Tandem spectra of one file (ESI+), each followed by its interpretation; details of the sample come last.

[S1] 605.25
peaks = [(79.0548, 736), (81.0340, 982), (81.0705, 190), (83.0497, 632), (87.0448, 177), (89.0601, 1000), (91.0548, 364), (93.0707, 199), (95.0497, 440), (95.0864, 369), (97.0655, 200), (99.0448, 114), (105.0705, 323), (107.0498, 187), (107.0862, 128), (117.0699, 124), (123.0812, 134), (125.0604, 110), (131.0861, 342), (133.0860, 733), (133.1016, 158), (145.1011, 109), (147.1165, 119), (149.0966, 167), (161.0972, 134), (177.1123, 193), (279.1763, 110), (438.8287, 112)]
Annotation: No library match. No formula scored well. Small ions: 89.0601 C4H9O2+, 81.0340 C5H5O+, 79.0548 C6H7+. Often a marker: 89.0601 (polyethylene glycol unit); isomers are possible. tR 238 s.

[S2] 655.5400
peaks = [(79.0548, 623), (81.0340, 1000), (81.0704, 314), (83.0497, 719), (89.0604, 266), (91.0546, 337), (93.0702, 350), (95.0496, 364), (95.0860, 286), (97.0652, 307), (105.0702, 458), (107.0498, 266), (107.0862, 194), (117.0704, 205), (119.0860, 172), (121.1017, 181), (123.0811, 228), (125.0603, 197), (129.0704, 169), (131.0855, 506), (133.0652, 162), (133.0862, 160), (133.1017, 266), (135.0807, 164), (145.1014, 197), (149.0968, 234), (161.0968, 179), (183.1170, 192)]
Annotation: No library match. No formula scored well. Small ions: 83.0497 C5H7O+, 81.0340 C5H5O+, 79.0548 C6H7+. tR 238 s.

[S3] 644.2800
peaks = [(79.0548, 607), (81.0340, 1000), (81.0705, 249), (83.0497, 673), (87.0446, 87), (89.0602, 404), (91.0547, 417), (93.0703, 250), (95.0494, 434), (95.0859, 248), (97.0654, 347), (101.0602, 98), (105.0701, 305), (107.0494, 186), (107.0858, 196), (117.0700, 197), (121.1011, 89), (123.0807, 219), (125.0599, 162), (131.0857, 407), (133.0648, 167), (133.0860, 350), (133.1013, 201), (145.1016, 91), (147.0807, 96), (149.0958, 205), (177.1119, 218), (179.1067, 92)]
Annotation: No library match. No formula scored well. Small ions: 83.0497 C5H7O+, 81.0340 C5H5O+, 79.0548 C6H7+. tR 239 s.

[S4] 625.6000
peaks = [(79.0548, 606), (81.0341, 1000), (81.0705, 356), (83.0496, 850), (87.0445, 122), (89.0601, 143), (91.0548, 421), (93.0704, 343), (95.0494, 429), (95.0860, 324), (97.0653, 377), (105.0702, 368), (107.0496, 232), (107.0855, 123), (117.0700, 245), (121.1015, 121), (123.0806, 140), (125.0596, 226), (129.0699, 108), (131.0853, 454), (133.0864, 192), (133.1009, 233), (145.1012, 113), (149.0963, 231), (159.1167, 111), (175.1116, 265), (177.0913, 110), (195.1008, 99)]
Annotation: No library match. No formula scored well. Small ions: 83.0496 C5H7O+, 81.0341 C5H5O+, 79.0548 C6H7+. tR 239 s.

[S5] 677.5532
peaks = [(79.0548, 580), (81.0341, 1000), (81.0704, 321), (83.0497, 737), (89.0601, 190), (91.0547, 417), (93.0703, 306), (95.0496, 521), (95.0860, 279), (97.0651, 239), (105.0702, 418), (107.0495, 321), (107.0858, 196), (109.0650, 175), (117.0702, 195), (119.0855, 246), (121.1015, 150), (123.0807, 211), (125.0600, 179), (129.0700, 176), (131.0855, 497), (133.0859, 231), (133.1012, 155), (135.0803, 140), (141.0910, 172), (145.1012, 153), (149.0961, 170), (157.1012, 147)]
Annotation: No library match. No formula scored well. Small ions: 83.0497 C5H7O+, 81.0341 C5H5O+, 79.0548 C6H7+. tR 240 s.

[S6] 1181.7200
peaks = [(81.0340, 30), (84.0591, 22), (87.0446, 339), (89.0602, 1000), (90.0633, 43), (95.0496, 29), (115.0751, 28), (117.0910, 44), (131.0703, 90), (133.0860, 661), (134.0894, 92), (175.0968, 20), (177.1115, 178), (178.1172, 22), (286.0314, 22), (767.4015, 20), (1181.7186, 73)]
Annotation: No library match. No formula scored well. Small ions: 89.0602 C4H9O2+, 87.0446 C4H7O2+. Often a marker: 89.0602 (polyethylene glycol unit); isomers are possible. tR 240 s.

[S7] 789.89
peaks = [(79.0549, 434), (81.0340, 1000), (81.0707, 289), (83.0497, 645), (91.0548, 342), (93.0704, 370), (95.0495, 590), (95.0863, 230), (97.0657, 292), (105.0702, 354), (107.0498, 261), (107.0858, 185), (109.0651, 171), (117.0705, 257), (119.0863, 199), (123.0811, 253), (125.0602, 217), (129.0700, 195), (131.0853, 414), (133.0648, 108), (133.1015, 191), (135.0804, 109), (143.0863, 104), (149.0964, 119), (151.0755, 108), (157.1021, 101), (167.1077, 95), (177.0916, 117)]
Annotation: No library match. No formula scored well. Small ions: 95.0495 C6H7O+, 83.0497 C5H7O+, 81.0340 C5H5O+. tR 240 s.

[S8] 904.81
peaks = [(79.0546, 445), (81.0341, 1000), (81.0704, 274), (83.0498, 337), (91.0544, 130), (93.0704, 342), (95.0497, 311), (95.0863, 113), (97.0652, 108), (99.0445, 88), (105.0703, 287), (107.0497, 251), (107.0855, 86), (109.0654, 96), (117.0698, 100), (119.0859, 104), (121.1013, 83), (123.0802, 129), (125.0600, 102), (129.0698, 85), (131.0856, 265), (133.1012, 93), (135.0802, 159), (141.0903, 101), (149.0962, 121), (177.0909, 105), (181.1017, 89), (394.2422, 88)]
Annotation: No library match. No formula scored well. Small ions: 93.0704 C7H9+, 81.0341 C5H5O+, 79.0546 C6H7+. tR 240 s.

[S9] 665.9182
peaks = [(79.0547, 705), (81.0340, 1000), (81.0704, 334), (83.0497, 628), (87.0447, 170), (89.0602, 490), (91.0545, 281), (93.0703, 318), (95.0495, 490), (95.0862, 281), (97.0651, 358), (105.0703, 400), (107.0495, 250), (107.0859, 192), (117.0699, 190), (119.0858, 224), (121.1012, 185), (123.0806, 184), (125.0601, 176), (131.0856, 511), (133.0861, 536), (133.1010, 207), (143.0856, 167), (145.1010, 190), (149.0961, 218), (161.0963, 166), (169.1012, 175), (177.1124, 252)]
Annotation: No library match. No formula scored well. Small ions: 83.0497 C5H7O+, 81.0340 C5H5O+, 79.0547 C6H7+. tR 241 s.

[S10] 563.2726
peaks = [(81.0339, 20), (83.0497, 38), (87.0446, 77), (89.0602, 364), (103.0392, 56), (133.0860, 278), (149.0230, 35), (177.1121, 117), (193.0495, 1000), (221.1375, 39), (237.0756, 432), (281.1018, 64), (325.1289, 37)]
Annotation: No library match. No formula scored well. Small ions: 103.0392 C4H7O3+, 89.0602 C4H9O2+, 87.0446 C4H7O2+. Often a marker: 89.0602 (polyethylene glycol unit); isomers are possible. tR 243 s.

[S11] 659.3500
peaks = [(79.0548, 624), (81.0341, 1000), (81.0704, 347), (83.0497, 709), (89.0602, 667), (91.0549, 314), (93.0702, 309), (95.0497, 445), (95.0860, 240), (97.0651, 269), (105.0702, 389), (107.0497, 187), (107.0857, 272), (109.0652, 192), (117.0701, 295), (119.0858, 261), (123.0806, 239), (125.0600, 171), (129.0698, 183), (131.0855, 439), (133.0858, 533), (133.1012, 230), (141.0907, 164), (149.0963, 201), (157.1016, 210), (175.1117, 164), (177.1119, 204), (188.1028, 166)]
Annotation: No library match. No formula scored well. Small ions: 89.0602 C4H9O2+, 83.0497 C5H7O+, 81.0341 C5H5O+. Often a marker: 89.0602 (polyethylene glycol unit); isomers are possible. tR 245 s.

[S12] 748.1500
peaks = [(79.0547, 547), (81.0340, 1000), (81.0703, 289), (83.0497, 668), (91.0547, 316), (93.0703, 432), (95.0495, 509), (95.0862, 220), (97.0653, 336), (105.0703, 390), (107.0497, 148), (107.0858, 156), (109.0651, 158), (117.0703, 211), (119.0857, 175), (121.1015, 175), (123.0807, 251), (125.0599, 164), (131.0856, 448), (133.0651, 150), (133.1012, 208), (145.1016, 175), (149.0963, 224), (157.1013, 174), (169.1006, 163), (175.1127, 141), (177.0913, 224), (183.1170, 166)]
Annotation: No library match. No formula scored well. Small ions: 83.0497 C5H7O+, 81.0340 C5H5O+, 79.0547 C6H7+. tR 245 s.

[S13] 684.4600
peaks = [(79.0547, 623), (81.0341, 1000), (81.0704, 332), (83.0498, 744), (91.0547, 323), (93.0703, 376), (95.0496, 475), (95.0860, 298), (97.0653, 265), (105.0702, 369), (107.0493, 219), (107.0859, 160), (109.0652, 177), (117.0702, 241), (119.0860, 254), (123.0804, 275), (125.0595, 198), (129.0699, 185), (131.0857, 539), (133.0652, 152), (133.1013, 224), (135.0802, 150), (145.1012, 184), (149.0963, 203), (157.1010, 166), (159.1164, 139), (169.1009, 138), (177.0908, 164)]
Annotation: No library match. No formula scored well. Small ions: 83.0498 C5H7O+, 81.0341 C5H5O+, 79.0547 C6H7+. tR 247 s.

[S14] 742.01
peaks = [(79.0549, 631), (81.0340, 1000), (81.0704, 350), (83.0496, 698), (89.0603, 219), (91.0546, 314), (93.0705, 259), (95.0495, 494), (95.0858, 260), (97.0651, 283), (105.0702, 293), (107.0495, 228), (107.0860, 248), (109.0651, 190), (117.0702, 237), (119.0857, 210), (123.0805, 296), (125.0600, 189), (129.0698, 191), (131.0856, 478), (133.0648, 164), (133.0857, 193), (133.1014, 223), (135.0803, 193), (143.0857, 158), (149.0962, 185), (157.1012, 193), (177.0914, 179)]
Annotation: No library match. No formula scored well. Small ions: 83.0496 C5H7O+, 81.0340 C5H5O+, 79.0549 C6H7+. tR 249 s.

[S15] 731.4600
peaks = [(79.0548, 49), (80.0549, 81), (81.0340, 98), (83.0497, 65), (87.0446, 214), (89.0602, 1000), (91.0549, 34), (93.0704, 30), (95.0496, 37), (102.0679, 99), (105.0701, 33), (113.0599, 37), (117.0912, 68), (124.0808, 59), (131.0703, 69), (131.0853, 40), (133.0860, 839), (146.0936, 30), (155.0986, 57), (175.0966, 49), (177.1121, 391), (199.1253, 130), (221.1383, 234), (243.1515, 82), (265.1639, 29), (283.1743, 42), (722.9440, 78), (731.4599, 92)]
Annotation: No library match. No formula scored well. Small ions: 89.0602 C4H9O2+, 87.0446 C4H7O2+, 81.0340 C5H5O+. Often a marker: 89.0602 (polyethylene glycol unit); isomers are possible. tR 249 s.

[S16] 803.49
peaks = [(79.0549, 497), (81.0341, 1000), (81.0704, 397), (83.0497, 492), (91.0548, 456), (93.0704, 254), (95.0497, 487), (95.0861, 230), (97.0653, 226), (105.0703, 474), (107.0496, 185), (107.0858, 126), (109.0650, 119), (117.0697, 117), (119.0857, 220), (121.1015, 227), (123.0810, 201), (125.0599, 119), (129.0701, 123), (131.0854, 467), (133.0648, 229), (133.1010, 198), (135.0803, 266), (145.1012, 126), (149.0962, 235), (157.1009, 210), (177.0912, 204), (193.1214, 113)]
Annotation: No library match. No formula scored well. Small ions: 83.0497 C5H7O+, 81.0341 C5H5O+, 79.0549 C6H7+. tR 250 s.

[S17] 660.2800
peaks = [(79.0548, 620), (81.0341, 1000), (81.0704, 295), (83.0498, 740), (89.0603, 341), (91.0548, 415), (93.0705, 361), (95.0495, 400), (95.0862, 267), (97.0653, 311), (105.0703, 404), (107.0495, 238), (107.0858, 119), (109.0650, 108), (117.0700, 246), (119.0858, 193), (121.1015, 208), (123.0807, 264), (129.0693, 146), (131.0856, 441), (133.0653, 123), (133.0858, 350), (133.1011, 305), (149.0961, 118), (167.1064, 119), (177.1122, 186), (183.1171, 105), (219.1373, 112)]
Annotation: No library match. No formula scored well. Small ions: 83.0498 C5H7O+, 81.0341 C5H5O+, 79.0548 C6H7+. tR 252 s.

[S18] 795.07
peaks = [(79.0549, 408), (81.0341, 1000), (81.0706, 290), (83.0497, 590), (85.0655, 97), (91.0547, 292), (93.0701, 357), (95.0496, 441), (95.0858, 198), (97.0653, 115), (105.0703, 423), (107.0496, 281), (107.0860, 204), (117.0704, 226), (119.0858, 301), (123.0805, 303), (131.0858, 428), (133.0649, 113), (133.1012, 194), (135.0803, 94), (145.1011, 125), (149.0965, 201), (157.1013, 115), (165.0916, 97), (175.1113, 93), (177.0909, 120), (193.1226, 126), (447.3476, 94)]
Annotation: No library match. No formula scored well. Small ions: 95.0496 C6H7O+, 83.0497 C5H7O+, 81.0341 C5H5O+. tR 253 s.

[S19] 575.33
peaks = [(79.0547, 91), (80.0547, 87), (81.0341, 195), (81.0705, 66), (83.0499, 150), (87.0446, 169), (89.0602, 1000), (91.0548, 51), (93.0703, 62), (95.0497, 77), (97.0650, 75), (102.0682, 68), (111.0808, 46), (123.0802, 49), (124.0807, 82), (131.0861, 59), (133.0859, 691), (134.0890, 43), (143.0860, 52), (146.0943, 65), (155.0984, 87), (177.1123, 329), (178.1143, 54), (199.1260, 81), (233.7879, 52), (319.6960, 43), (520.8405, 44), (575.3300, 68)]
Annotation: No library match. No formula scored well. Small ions: 89.0602 C4H9O2+, 87.0446 C4H7O2+, 81.0341 C5H5O+. Often a marker: 89.0602 (polyethylene glycol unit); isomers are possible. tR 254 s.

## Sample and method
Species: Homo sapiens
Instrument: Q Exactive
Sample metadata: method: Q Exactive; material: feces
Project: AMG SeedGrant
